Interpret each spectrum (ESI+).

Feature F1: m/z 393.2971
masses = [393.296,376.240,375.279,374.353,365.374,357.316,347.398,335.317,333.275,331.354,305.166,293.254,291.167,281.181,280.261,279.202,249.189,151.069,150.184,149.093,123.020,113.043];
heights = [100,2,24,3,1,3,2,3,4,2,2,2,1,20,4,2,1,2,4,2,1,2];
Tentative composition C22H42NaO4+. This ion alone may not settle the call. Elutes at 12.2 min.

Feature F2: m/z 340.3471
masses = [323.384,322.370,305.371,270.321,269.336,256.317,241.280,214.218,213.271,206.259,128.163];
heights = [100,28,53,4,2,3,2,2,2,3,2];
Tentative composition C22H44NO+. What was isolated is the M+2 isotope of that ion. Elutes at 14.2 min.

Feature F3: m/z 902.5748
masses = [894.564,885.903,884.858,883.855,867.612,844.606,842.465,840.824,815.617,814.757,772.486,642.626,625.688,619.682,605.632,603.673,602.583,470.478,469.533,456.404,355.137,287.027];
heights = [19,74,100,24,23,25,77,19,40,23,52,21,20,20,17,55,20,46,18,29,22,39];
Tentative composition C47H85NO13P+. This ion alone may not settle the call. Much of the strong signal is not assigned to this ion. Elutes at 15.4 min.

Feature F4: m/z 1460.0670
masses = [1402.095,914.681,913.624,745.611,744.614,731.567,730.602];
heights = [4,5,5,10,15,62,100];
Tentative composition C80H153N2O16P2+. This ion alone may not settle the call. Much of the strong signal is not assigned to this ion. Elutes at 17.5 min.

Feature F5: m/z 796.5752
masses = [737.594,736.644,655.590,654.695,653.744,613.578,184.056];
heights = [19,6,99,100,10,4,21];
Tentative composition C45H81NO8P+. What was isolated is the M+2 isotope of that ion. Elutes at 21.9 min.

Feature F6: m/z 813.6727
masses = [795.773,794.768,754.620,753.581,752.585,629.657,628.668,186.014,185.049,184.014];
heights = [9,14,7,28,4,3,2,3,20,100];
Tentative composition C47H92N2O6P+. What was isolated is the M+2 isotope of that ion. Confidence 0.50. Elutes at 22.4 min.

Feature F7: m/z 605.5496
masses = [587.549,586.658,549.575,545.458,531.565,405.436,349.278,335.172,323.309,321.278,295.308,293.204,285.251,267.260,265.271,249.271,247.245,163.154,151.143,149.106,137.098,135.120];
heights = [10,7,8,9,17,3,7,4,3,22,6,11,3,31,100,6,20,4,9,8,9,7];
Tentative composition C39H73O4+. Elutes at 22.5 min.

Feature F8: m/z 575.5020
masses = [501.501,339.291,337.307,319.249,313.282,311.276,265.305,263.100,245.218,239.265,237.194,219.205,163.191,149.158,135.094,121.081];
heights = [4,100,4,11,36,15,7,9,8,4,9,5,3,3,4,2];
Tentative composition C37H67O4+. Elutes at 22.7 min.

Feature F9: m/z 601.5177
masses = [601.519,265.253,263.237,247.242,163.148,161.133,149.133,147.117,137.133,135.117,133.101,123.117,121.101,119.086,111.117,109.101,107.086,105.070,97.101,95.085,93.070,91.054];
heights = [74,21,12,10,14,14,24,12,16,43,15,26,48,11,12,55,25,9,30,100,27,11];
Ion C39H69O4+, likely [M+H-H2O]+ of C39H70O5; structure open. Confidence 0.83. Elutes at 24.7 min.
Assigned peaks: m/z 91.054 C7H7+ | m/z 93.070 C7H9+ | m/z 95.085 C7H11+ | m/z 97.101 C7H13+ | m/z 105.070 C8H9+ | m/z 107.086 C8H11+ | m/z 109.101 C8H13+ | m/z 111.117 C8H15+ | m/z 119.086 C9H11+ | m/z 121.101 C9H13+ | m/z 123.117 C9H15+ | m/z 133.101 C10H13+ | m/z 135.117 C10H15+ | m/z 137.133 C10H17+ | m/z 147.117 C11H15+ | m/z 149.133 C11H17+ | m/z 161.133 C12H17+ | m/z 163.148 C12H19+ | m/z 247.242 C18H31+ | m/z 263.237 C18H31O+ | m/z 265.253 C18H33O+ | m/z 601.519 C39H69O4+ (precursor)

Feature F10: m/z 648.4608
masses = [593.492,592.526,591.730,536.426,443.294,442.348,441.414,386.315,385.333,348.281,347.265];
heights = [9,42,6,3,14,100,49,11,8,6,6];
The ion is C42H64O3P+. What was isolated is the M+1 isotope of that ion. Elutes at 24.8 min.

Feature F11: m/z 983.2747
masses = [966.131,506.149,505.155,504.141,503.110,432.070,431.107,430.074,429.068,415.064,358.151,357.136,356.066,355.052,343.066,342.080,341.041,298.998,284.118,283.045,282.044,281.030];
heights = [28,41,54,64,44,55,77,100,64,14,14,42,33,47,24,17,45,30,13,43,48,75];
Likely siloxane background ion. A better scan would help confirm this. Confidence 0.93. Elutes at 24.8 min.

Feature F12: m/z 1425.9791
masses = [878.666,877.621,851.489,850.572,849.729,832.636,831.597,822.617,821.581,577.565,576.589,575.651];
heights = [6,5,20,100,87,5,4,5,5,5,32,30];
Tentative composition C77H144NaO17P2+. A better scan would help confirm this. Much of the strong signal is not assigned to this ion. Elutes at 24.9 min.

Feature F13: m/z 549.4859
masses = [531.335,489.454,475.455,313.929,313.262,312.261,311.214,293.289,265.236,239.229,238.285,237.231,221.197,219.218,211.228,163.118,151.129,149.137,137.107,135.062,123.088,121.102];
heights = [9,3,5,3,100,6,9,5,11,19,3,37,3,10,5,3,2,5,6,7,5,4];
The ion is C35H65O4+. A better scan would help confirm this. Much of the strong signal is not assigned to this ion. Elutes at 25.5 min.

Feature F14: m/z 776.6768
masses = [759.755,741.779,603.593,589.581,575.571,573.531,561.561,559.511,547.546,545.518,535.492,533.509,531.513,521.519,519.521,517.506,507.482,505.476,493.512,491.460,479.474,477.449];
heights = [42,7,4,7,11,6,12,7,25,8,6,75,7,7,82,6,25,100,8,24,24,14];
The ion is C48H90NO6+. A better scan would help confirm this. Elutes at 25.9 min.

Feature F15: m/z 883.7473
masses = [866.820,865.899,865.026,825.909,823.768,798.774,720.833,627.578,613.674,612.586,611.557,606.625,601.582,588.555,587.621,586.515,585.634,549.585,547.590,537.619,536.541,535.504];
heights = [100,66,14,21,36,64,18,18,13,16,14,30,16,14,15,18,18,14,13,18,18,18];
The ion is C55H99N2O6+. This ion alone may not settle the call. Elutes at 26.6 min.

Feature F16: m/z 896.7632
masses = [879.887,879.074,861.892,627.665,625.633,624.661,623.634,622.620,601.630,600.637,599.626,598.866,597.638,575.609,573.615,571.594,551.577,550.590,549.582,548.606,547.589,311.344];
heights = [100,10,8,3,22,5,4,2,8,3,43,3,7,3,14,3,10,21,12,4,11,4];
The ion is C57H102NO6+. A better scan would help confirm this. Elutes at 27.0 min.

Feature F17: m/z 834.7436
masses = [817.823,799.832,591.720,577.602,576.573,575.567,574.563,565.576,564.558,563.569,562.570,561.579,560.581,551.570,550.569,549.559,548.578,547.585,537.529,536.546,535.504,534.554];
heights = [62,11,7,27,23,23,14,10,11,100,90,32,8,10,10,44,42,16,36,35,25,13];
Tentative composition C52H98NO6+. What was isolated is the M+2 isotope of that ion. Elutes at 27.1 min.

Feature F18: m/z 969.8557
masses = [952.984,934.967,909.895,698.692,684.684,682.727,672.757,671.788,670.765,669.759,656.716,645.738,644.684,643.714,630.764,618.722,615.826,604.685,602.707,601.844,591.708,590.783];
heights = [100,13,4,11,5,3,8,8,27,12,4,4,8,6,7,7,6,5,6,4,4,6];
Tentative composition C61H113N2O6+. This ion alone may not settle the call. Much of the strong signal is not assigned to this ion. Elutes at 28.5 min.

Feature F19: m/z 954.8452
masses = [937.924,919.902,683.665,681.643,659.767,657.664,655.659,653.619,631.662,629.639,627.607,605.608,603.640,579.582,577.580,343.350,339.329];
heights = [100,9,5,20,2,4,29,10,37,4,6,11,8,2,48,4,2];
Tentative composition C61H112NO6+. Likely class: Glycerolipids. Confidence 0.80. Elutes at 28.6 min.
Assigned peaks: m/z 627.607 C43H79O2+ | m/z 655.659 C42H87O4+ | m/z 681.643 C46H83NO2+•

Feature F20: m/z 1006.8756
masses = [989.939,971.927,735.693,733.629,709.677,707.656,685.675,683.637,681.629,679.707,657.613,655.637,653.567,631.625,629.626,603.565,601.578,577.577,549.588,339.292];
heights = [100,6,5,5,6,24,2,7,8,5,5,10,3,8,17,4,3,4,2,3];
Tentative composition C65H116NO6+. Much of the strong signal is not assigned to this ion. Elutes at 28.6 min.

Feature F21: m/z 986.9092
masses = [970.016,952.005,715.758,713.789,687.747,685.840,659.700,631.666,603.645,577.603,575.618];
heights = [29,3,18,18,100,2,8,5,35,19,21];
Tentative composition C63H120NO6+. Elutes at 30.0 min.

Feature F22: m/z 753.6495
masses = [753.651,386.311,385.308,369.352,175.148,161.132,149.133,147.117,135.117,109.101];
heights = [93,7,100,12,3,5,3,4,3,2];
A weak lead: CE 24:3, C51H86O2, [M+Na]+. Confidence 0.62. Elutes at 30.4 min.
Assigned peaks: m/z 147.117 C11H15+ | m/z 161.132 C12H17+ | m/z 369.352 C27H45+ | m/z 385.308 C24H42NaO2+ | m/z 753.651 C51H86NaO2+ (precursor)

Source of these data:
Source: Homo sapiens
Mass spectrometer: LTQ Orbitrap Velos
Study design: Human hepatocarcinoma cells (Huh7) were infected with Ebola virus or mock-treated and sampled over a 0-72 h time course for lipidomics. The design compares infected cells with time-matched mock controls.
Treatment: mock infection (no virus)
Method: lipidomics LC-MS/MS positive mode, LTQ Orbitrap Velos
Material: hepatocarcinoma cell line cells
Time: 72 h
Extract: chloroform/methanol lipid phase (MPLEx)
Title: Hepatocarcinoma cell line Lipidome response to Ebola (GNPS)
